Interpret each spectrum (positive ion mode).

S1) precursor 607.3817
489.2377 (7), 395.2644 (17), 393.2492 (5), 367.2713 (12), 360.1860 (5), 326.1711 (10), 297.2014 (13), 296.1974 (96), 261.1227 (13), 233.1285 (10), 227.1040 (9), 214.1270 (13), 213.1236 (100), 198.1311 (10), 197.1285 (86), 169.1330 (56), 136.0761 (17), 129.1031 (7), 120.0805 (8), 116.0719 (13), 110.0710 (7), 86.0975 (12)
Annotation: [M+H]+ of C30H50N6O7; a weak lead is CC(C)C(NC(=O)C1CCCN1)C(=O)NC(C(=O)NC(C(=O)N1CCCC1C(=O)N1CCCC1C(=O)O)C(C)C)C(C)C or something close to it. Estimated probability 0.62. RT = 2.5 min.
Peaks:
  110.0710 C5H8N3+
  120.0805 C8H10N+
  129.1031 C6H13N2O+
  136.0761 C8H10NO+
  169.1330 C9H17N2O+
  197.1285 C10H17N2O2+
  213.1236 C10H17N2O3+
  227.1040 C11H11N6+
  233.1285 C13H17N2O2+
  261.1227 C14H17N2O3+
  296.1974 C15H26N3O3+
  326.1711 C15H24N3O5+
  360.1860 C14H26N5O6+
  367.2713 C19H35N4O3+
  393.2492 C20H33N4O4+
  395.2644 C20H35N4O4+
Chance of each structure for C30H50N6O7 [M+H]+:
  CC(C)C(NC(=O)C1CCCN1)C(=O)NC(C(=O)NC(C(=O)N1CCCC1C(=O)N1CCCC1C(=O)O)C(C)C)C(C)C: 0.62
  CC(C)C(N)C(=O)N1CCCC1C(=O)NC(C(=O)NC(C(=O)N1CCCC1C(=O)N1CCCC1C(=O)O)C(C)C)C(C)C (in silico): 0.04
  something else: 0.34

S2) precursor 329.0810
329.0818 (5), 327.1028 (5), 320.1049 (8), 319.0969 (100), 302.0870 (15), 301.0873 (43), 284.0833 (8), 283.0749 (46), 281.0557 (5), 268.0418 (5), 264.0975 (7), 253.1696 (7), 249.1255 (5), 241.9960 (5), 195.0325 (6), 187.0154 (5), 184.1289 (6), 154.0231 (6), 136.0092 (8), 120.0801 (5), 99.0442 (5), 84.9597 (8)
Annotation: Tentative composition C21H13O4+. Some main peaks are unassigned, so the spectrum may be mixed. RT = 2.8 min

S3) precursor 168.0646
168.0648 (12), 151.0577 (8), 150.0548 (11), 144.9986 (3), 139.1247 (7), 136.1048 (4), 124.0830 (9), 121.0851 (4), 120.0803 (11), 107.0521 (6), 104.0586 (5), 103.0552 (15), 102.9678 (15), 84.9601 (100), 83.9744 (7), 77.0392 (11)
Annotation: Tentative composition C8H10NO3+. A better scan would help confirm this. Some main peaks are unassigned, so the spectrum may be mixed. RT = 3.3 min

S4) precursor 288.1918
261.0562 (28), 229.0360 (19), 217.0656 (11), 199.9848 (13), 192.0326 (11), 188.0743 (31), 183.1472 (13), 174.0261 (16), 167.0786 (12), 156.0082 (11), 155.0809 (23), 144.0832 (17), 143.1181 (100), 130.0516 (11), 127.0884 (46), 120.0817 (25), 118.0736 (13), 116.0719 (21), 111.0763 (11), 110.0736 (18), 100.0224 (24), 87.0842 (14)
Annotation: Tentative composition C13H26N3O4+. A better scan would help confirm this. Some main peaks are unassigned, so the spectrum may be mixed. RT = 2.0 min

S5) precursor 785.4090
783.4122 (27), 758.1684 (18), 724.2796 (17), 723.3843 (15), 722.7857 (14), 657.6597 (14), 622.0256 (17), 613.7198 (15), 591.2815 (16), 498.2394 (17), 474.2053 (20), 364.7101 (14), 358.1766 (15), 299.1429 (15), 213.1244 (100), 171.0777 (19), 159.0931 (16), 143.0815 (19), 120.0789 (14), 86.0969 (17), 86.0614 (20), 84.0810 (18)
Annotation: Fragments with one fitting formula: 143.0815 C6H11N2O2+, 86.0969 C5H12N+, 84.0810 C5H10N+. RT = 3.1 min

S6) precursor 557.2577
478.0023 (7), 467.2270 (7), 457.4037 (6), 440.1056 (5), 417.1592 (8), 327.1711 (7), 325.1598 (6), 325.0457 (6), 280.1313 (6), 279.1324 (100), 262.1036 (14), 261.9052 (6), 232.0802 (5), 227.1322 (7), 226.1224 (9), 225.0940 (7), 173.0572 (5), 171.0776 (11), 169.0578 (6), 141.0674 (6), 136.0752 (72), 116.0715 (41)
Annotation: [2M+H]+ of C14H18N2O4; a weak lead is tyrosyl-proline, NC(Cc1ccc(O)cc1)C(=O)N1CCCC1C(=O)O or something close to it. This ion alone may not settle the call. Estimated probability 0.52. RT = 1.7 min.
Peaks:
  116.0715 C5H10NO2+
  136.0752 C8H10NO+
  226.1224 C15H16NO+
  262.1036 C9H16N3O6+
  325.0457 C16H9N2O6+
  325.1598 C12H25N2O8+
  327.1711 C19H23N2O3+

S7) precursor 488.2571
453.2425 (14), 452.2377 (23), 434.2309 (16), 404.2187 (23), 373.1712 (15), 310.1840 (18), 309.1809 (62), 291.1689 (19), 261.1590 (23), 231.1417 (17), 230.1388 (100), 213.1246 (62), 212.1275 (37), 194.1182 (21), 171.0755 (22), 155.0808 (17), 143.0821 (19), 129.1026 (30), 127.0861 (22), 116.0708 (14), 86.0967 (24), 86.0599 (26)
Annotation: Ion C22H38N3O9+, likely [M+H]+ of C22H37N3O9; structure open. Estimated probability 0.89. RT = 2.3 min.
Peaks:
  86.0599 C4H8NO+
  86.0967 C5H12N+
  116.0708 C5H10NO2+
  127.0861 C6H11N2O+
  129.1026 C6H13N2O+
  143.0821 C6H11N2O2+
  155.0808 C7H11N2O2+
  171.0755 C7H11N2O3+
  194.1182 C11H16NO2+
  212.1275 C11H18NO3+
  213.1246 C10H17N2O3+
  230.1388 C11H20NO4+
  261.1590 C15H21N2O2+
  291.1689 C16H23N2O3+
  309.1809 C16H25N2O4+
  404.2187 C21H30N3O5+ (loss of CH8O4)
  434.2309 C22H32N3O6+ (loss of 3 H2O)
  452.2377 C22H34N3O7+ (loss of 2 H2O)
Chance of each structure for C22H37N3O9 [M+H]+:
  CC(C)CC(NCC(=O)C(O)C(O)C(O)CO)C(=O)N1CCCC1C(=O)N1CCCC1C(=O)O (in silico): 0.10
  CCC(C)C(NCC(=O)C(O)C(O)C(O)CO)C(=O)N1CCCC1C(=O)N1CCCC1C(=O)O (in silico): 0.06
  something else: 0.84

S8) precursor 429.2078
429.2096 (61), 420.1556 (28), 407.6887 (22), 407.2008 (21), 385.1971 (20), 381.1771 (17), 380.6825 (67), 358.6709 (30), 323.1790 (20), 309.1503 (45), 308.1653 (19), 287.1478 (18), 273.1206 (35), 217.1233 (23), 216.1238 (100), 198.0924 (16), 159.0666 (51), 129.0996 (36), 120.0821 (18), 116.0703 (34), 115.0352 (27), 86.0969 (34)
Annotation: Fragments with one fitting formula: 116.0703 C5H10NO2+, 86.0969 C5H12N+. RT = 2.8 min

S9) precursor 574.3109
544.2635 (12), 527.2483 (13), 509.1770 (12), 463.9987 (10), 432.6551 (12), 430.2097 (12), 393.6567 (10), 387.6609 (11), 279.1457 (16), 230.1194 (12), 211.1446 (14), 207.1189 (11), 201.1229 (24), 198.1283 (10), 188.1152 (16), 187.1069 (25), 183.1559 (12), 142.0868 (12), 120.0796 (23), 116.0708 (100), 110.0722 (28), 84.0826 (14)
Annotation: Fragments with one fitting formula: 142.0868 C7H12NO2+, 116.0708 C5H10NO2+. RT = 3.0 min

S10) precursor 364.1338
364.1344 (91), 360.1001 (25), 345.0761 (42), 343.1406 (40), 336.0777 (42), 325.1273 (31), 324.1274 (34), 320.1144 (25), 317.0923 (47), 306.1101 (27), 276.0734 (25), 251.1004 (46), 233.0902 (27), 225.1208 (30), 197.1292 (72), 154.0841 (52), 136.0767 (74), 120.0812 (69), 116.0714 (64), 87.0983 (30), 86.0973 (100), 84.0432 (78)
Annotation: Fragments with one fitting formula: 120.0812 C8H10N+, 116.0714 C5H10NO2+, 86.0973 C5H12N+. RT = 2.7 min

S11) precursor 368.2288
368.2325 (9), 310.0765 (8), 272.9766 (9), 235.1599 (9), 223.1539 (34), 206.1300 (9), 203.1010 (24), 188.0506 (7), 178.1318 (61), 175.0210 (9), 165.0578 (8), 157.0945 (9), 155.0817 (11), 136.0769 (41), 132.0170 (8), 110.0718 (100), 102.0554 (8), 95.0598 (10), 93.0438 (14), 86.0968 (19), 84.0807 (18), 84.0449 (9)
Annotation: Tentative composition C17H30N5O4+. Estimated probability 0.80. RT = 1.3 min.
Peaks:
  84.0449 C4H6NO+
  84.0807 C5H10N+
  86.0968 C5H12N+
  95.0598 C5H7N2+
  102.0554 C4H8NO2+
  110.0718 C5H8N3+
  155.0817 C7H11N2O2+
  368.2325 C17H30N5O4+ precursor
Chance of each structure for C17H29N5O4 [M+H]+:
  CCC(C)C(NC(=O)C(N)Cc1cnc[nH]1)C(=O)NC(C(=O)O)C(C)C: 0.15
  CC(C)CC(N)C(=O)NC(Cc1cnc[nH]1)C(=O)NC(C(=O)O)C(C)C: 0.05
  CCC(C)C(NC(=O)C(NC(=O)C(N)Cc1cnc[nH]1)C(C)C)C(=O)O: 0.05
  CCCC(NC(=O)C(N)Cc1cnc[nH]1)C(=O)NC(C(=O)O)C(C)CC (in silico): 0.03
  something else: 0.72

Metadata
Source: Prevotella bivia
Acquired on: maXis
Sample metadata: method: polar C18 reverse phase, positive ESI, maXis Q-ToF; time: 72 h anaerobic incubation; medium: reinforced clostridial medium with bile salts; strain: Prevotella bivia DNF00188; extract: methanol; material: bacterial culture
Dataset: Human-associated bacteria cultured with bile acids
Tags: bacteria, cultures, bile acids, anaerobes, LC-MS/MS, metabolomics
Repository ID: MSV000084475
